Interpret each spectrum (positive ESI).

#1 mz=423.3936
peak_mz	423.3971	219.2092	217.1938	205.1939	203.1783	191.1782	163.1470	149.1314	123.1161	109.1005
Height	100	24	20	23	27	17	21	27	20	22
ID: Best ion formula, uncertain: C31H51+. This scan alone may not settle the call. (p = 0.79). RT = 975 s.
Peaks: 109.1005: C8H13+ | 123.1161: C9H15+ | 149.1314: C11H17+ | 163.1470: C12H19+ | 191.1782: C14H23+ | 203.1783: C15H23+ | 205.1939: C15H25+ | 217.1938: C16H25+ | 219.2092: C16H27+ | 423.3971: precursor

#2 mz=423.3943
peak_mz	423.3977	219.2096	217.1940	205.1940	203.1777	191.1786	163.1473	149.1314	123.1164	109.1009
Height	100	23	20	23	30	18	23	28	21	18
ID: Best ion formula, uncertain: C31H51+. This scan alone may not settle the call. (p = 0.77). RT = 987 s.
Peaks: 109.1009: C8H13+ | 123.1164: C9H15+ | 149.1314: C11H17+ | 163.1473: C12H19+ | 191.1786: C14H23+ | 203.1777: C15H23+ | 205.1940: C15H25+ | 217.1940: C16H25+ | 219.2096: C16H27+ | 423.3977: precursor

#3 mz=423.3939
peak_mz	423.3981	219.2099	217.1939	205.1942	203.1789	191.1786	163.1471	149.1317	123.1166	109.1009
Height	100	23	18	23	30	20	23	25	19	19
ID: Best ion formula, uncertain: C31H51+. This scan alone may not settle the call. (p = 0.78). RT = 983 s.
Peaks: 109.1009: C8H13+ | 123.1166: C9H15+ | 149.1317: C11H17+ | 163.1471: C12H19+ | 191.1786: C14H23+ | 203.1789: C15H23+ | 205.1942: C15H25+ | 217.1939: C16H25+ | 219.2099: C16H27+ | 423.3981: precursor

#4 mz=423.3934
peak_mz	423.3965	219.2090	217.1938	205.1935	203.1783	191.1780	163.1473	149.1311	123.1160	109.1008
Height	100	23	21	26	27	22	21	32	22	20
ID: Best ion formula, uncertain: C31H51+. This scan alone may not settle the call. (p = 0.80). RT = 977 s.
Peaks: 109.1008: C8H13+ | 123.1160: C9H15+ | 149.1311: C11H17+ | 163.1473: C12H19+ | 191.1780: C14H23+ | 203.1783: C15H23+ | 205.1935: C15H25+ | 217.1938: C16H25+ | 219.2090: C16H27+ | 423.3965: precursor

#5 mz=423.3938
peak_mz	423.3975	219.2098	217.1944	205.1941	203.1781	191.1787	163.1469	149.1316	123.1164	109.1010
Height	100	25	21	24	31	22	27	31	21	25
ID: Best ion formula, uncertain: C31H51+. This scan alone may not settle the call. (p = 0.79). RT = 985 s.
Peaks: 109.1010: C8H13+ | 123.1164: C9H15+ | 149.1316: C11H17+ | 163.1469: C12H19+ | 191.1787: C14H23+ | 203.1781: C15H23+ | 205.1941: C15H25+ | 217.1944: C16H25+ | 219.2098: C16H27+ | 423.3975: precursor

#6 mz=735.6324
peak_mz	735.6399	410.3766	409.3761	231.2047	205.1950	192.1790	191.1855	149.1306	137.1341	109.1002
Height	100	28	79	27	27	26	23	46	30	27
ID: By mass alone: 137.1341 C10H17+. RT = 973 s

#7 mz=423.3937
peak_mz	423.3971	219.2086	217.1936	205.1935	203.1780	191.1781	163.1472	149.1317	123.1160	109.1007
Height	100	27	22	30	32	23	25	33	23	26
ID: Best ion formula, uncertain: C31H51+. This scan alone may not settle the call. (p = 0.80). RT = 980 s.
Peaks: 109.1007: C8H13+ | 123.1160: C9H15+ | 149.1317: C11H17+ | 163.1472: C12H19+ | 191.1781: C14H23+ | 203.1780: C15H23+ | 205.1935: C15H25+ | 217.1936: C16H25+ | 219.2086: C16H27+ | 423.3971: precursor

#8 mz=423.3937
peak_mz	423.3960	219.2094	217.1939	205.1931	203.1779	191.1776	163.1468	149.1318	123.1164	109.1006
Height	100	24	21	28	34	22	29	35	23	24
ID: Best ion formula, uncertain: C31H51+. This scan alone may not settle the call. (p = 0.75). RT = 974 s.
Peaks: 109.1006: C8H13+ | 123.1164: C9H15+ | 149.1318: C11H17+ | 163.1468: C12H19+ | 191.1776: C14H23+ | 203.1779: C15H23+ | 205.1931: C15H25+ | 217.1939: C16H25+ | 219.2094: C16H27+ | 423.3960: precursor

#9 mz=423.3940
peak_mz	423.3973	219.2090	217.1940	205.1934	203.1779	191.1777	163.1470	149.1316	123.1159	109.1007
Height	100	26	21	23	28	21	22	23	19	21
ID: Best ion formula, uncertain: C31H51+. This scan alone may not settle the call. (p = 0.80). RT = 980 s.
Peaks: 109.1007: C8H13+ | 123.1159: C9H15+ | 149.1316: C11H17+ | 163.1470: C12H19+ | 191.1777: C14H23+ | 203.1779: C15H23+ | 205.1934: C15H25+ | 217.1940: C16H25+ | 219.2090: C16H27+ | 423.3973: precursor

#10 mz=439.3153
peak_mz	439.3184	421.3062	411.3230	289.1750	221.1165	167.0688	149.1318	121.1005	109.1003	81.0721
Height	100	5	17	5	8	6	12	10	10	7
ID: The ion is C29H43O3+. This scan alone may not settle the call. (p = 0.92). RT = 981 s.
Chance of each structure for C29H42O3 [M+H]+: 14% CC(C)=CCCC(C)=CCCC(C)=CCCC1(C)CCc2c(C=O)c(O)c(C)c(C)c2O1 | 3% CC(C)=CCCC(C)=CCCC(C)=CCCC1(C)CCc2c(C)c(OC=O)cc(C)c2O1 | 3% CC(C)=CCCC(C)=CCCC(C)=CCCC1(C)CCc2c(C)c(O)c(C=O)c(C)c2O1 | 80% not listed
Peaks: 109.1003: C8H13+ | 121.1005: C9H13+ | 149.1318: C11H17+ | 167.0688: C9H11O3+ | 221.1165: C13H17O3+ | 411.3230: C28H43O2+ (CO lost) | 421.3062: C29H41O2+ (H2O lost) | 439.3184: precursor

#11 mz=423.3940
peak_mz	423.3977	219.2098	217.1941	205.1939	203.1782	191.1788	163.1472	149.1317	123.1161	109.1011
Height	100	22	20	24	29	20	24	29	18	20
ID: Best ion formula, uncertain: C31H51+. This scan alone may not settle the call. (p = 0.78). RT = 985 s.
Peaks: 109.1011: C8H13+ | 123.1161: C9H15+ | 149.1317: C11H17+ | 163.1472: C12H19+ | 191.1788: C14H23+ | 203.1782: C15H23+ | 205.1939: C15H25+ | 217.1941: C16H25+ | 219.2098: C16H27+ | 423.3977: precursor

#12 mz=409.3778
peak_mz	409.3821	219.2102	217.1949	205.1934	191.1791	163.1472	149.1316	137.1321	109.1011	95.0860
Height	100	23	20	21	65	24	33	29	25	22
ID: The ion is C30H49+. This scan alone may not settle the call. (p = 0.91). RT = 984 s.
Peaks: 95.0860: C7H11+ | 109.1011: C8H13+ | 137.1321: C10H17+ | 149.1316: C11H17+ | 163.1472: C12H19+ | 191.1791: C14H23+ | 205.1934: C15H25+ | 217.1949: C16H25+ | 219.2102: C16H27+ | 409.3821: precursor

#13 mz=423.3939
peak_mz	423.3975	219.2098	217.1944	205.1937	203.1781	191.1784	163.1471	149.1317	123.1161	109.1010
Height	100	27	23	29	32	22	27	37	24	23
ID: Best ion formula, uncertain: C31H51+. This scan alone may not settle the call. (p = 0.80). RT = 982 s.
Peaks: 109.1010: C8H13+ | 123.1161: C9H15+ | 149.1317: C11H17+ | 163.1471: C12H19+ | 191.1784: C14H23+ | 203.1781: C15H23+ | 205.1937: C15H25+ | 217.1944: C16H25+ | 219.2098: C16H27+ | 423.3975: precursor

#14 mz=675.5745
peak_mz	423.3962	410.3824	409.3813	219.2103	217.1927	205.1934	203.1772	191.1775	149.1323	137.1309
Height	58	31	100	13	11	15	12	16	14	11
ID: No confident match or formula. RT = 978 s

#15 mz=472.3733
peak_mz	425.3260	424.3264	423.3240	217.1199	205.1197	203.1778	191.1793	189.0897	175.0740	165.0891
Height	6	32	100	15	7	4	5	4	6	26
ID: [M+NH4]+ of C30H46O3; a weak lead is COCc1c(O)c(C)c(C)c2c1CCC(C)(CCC=C(C)CCC=C(C)CCC=C(C)C)O2 or something close to it. (p = 0.51). RT = 970 s.
Chance of each structure for C30H46O3 [M+NH4]+: 12% COCc1c(O)c(C)c(C)c2c1CCC(C)(CCC=C(C)CCC=C(C)CCC=C(C)C)O2 | 88% not listed
Peaks: 165.0891: C10H13O2+ | 175.0740: C11H11O2+ | 189.0897: C12H13O2+ | 191.1793: C14H23+ | 203.1778: C15H23+ | 205.1197: C13H17O2+ | 217.1199: C14H17O2+ | 423.3240: C29H43O2+ (CH7NO lost)

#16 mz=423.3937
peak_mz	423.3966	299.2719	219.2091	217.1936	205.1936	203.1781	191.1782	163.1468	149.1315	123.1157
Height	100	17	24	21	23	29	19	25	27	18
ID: Best ion formula, uncertain: C31H51+. This scan alone may not settle the call. (p = 0.79). RT = 976 s.
Peaks: 123.1157: C9H15+ | 149.1315: C11H17+ | 163.1468: C12H19+ | 191.1782: C14H23+ | 203.1781: C15H23+ | 205.1936: C15H25+ | 217.1936: C16H25+ | 219.2091: C16H27+ | 299.2719: C22H35+ | 423.3966: precursor

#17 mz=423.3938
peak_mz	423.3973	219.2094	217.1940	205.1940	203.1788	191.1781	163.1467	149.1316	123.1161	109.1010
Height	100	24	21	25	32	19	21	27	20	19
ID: Best ion formula, uncertain: C31H51+. This scan alone may not settle the call. (p = 0.79). RT = 982 s.
Peaks: 109.1010: C8H13+ | 123.1161: C9H15+ | 149.1316: C11H17+ | 163.1467: C12H19+ | 191.1781: C14H23+ | 203.1788: C15H23+ | 205.1940: C15H25+ | 217.1940: C16H25+ | 219.2094: C16H27+ | 423.3973: precursor

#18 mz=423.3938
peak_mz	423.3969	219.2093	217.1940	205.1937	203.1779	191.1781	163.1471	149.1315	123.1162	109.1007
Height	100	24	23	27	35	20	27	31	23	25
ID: Best ion formula, uncertain: C31H51+. (p = 0.81). RT = 979 s.
Peaks: 109.1007: C8H13+ | 123.1162: C9H15+ | 149.1315: C11H17+ | 163.1471: C12H19+ | 191.1781: C14H23+ | 203.1779: C15H23+ | 205.1937: C15H25+ | 217.1940: C16H25+ | 219.2093: C16H27+ | 423.3969: precursor

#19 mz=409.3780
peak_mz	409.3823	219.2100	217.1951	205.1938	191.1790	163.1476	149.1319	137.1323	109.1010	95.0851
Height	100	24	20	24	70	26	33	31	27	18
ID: Best ion formula, uncertain: C30H49+. This scan alone may not settle the call. (p = 0.83). RT = 984 s.
Peaks: 95.0851: C7H11+ | 109.1010: C8H13+ | 137.1323: C10H17+ | 149.1319: C11H17+ | 163.1476: C12H19+ | 191.1790: C14H23+ | 205.1938: C15H25+ | 217.1951: C16H25+ | 219.2100: C16H27+ | 409.3823: precursor

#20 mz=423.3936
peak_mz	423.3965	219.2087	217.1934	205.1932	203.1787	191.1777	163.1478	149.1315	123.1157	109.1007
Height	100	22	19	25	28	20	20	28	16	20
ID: Best ion formula, uncertain: C31H51+. This scan alone may not settle the call. (p = 0.77). RT = 974 s.
Peaks: 109.1007: C8H13+ | 123.1157: C9H15+ | 149.1315: C11H17+ | 163.1478: C12H19+ | 191.1777: C14H23+ | 203.1787: C15H23+ | 205.1932: C15H25+ | 217.1934: C16H25+ | 219.2087: C16H27+ | 423.3965: precursor

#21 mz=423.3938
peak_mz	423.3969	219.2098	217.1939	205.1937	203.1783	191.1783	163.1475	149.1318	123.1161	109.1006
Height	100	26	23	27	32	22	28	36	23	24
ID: Best ion formula, uncertain: C31H51+. This scan alone may not settle the call. (p = 0.80). RT = 981 s.
Peaks: 109.1006: C8H13+ | 123.1161: C9H15+ | 149.1318: C11H17+ | 163.1475: C12H19+ | 191.1783: C14H23+ | 203.1783: C15H23+ | 205.1937: C15H25+ | 217.1939: C16H25+ | 219.2098: C16H27+ | 423.3969: precursor

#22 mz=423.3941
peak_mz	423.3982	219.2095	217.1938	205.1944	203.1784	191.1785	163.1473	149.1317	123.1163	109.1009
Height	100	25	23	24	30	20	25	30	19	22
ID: Best ion formula, uncertain: C31H51+. This scan alone may not settle the call. (p = 0.77). RT = 986 s.
Peaks: 109.1009: C8H13+ | 123.1163: C9H15+ | 149.1317: C11H17+ | 163.1473: C12H19+ | 191.1785: C14H23+ | 203.1784: C15H23+ | 205.1944: C15H25+ | 217.1938: C16H25+ | 219.2095: C16H27+ | 423.3982: precursor

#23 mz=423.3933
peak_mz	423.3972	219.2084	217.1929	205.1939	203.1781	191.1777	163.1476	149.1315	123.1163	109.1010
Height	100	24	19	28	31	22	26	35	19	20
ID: Best ion formula, uncertain: C31H51+. This scan alone may not settle the call. (p = 0.78). RT = 972 s.
Peaks: 109.1010: C8H13+ | 123.1163: C9H15+ | 149.1315: C11H17+ | 163.1476: C12H19+ | 191.1777: C14H23+ | 203.1781: C15H23+ | 205.1939: C15H25+ | 217.1929: C16H25+ | 219.2084: C16H27+ | 423.3972: precursor

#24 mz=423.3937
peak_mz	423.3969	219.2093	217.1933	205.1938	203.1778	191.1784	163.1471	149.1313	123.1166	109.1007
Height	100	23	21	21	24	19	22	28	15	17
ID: Best ion formula, uncertain: C31H51+. This scan alone may not settle the call. (p = 0.80). RT = 976 s.
Peaks: 109.1007: C8H13+ | 123.1166: C9H15+ | 149.1313: C11H17+ | 163.1471: C12H19+ | 191.1784: C14H23+ | 203.1778: C15H23+ | 205.1938: C15H25+ | 217.1933: C16H25+ | 219.2093: C16H27+ | 423.3969: precursor

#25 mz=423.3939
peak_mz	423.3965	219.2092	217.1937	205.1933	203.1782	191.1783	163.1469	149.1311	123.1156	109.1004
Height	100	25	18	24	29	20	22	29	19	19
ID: Best ion formula, uncertain: C31H51+. This scan alone may not settle the call. (p = 0.80). RT = 978 s.
Peaks: 109.1004: C8H13+ | 123.1156: C9H15+ | 149.1311: C11H17+ | 163.1469: C12H19+ | 191.1783: C14H23+ | 203.1782: C15H23+ | 205.1933: C15H25+ | 217.1937: C16H25+ | 219.2092: C16H27+ | 423.3965: precursor

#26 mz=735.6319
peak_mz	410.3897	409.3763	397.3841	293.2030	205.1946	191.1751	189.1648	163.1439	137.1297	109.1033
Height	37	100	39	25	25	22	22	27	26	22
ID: No confident match or formula. RT = 972 s

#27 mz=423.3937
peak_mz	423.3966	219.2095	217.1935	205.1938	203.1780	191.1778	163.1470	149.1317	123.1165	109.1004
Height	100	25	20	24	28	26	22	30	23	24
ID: Best ion formula, uncertain: C31H51+. This scan alone may not settle the call. (p = 0.76). RT = 973 s.
Peaks: 109.1004: C8H13+ | 123.1165: C9H15+ | 149.1317: C11H17+ | 163.1470: C12H19+ | 191.1778: C14H23+ | 203.1780: C15H23+ | 205.1938: C15H25+ | 217.1935: C16H25+ | 219.2095: C16H27+ | 423.3966: precursor

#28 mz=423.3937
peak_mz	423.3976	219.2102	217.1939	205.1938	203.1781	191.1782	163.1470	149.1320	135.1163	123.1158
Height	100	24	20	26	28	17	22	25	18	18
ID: Best ion formula, uncertain: C31H51+. This scan alone may not settle the call. (p = 0.80). RT = 977 s.
Peaks: 123.1158: C9H15+ | 135.1163: C10H15+ | 149.1320: C11H17+ | 163.1470: C12H19+ | 191.1782: C14H23+ | 203.1781: C15H23+ | 205.1938: C15H25+ | 217.1939: C16H25+ | 219.2102: C16H27+ | 423.3976: precursor

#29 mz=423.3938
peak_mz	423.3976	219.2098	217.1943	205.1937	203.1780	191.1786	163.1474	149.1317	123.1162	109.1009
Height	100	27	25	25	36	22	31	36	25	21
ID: Best ion formula, uncertain: C31H51+. This scan alone may not settle the call. (p = 0.78). RT = 984 s.
Peaks: 109.1009: C8H13+ | 123.1162: C9H15+ | 149.1317: C11H17+ | 163.1474: C12H19+ | 191.1786: C14H23+ | 203.1780: C15H23+ | 205.1937: C15H25+ | 217.1943: C16H25+ | 219.2098: C16H27+ | 423.3976: precursor

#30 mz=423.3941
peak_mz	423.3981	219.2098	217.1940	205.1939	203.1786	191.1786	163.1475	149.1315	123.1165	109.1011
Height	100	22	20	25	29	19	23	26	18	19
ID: Best ion formula, uncertain: C31H51+. This scan alone may not settle the call. (p = 0.77). RT = 986 s.
Peaks: 109.1011: C8H13+ | 123.1165: C9H15+ | 149.1315: C11H17+ | 163.1475: C12H19+ | 191.1786: C14H23+ | 203.1786: C15H23+ | 205.1939: C15H25+ | 217.1940: C16H25+ | 219.2098: C16H27+ | 423.3981: precursor

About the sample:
MS platform: Maxis II q-TOF
Preparation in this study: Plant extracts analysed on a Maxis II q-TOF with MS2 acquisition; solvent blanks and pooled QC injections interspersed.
Run type: pooled QC
Data set: Various plant parts
